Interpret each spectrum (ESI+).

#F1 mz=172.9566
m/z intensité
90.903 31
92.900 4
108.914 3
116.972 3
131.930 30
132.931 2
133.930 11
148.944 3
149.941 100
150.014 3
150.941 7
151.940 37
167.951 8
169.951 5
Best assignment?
Reads as inorganic or metal-containing ion. Elutes at 469 s.

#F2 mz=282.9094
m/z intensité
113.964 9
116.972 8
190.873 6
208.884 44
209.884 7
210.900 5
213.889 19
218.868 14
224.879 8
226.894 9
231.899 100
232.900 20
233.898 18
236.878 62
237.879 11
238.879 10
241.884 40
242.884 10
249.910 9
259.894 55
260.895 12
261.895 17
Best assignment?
Reads as inorganic or metal-containing ion. Elutes at 469 s.

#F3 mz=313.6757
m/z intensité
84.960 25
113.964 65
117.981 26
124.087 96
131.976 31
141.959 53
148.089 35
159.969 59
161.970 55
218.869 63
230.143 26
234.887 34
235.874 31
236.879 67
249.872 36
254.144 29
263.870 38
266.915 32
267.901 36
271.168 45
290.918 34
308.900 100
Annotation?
Reads as inorganic or metal-containing ion. Elutes at 469 s.

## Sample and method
Organism or sample type: Mus musculus
Mass spectrometer: Q-Exactive
Preparation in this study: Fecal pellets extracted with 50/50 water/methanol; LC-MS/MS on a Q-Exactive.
This injection: treatment: intermittent hypoxia (IHH); medium: high-fat diet; dose: 4 weeks; extract: 50/50 water/methanol; latitude and longitude as deposited: 32.84 N, 117.26 W; genotype: LDLR knockout; material: feces; setting: In chamber; time: collection 9; cage: 9
Title: Mouse Fecal Metabolites
Tags: Mouse, Fecal, Feces
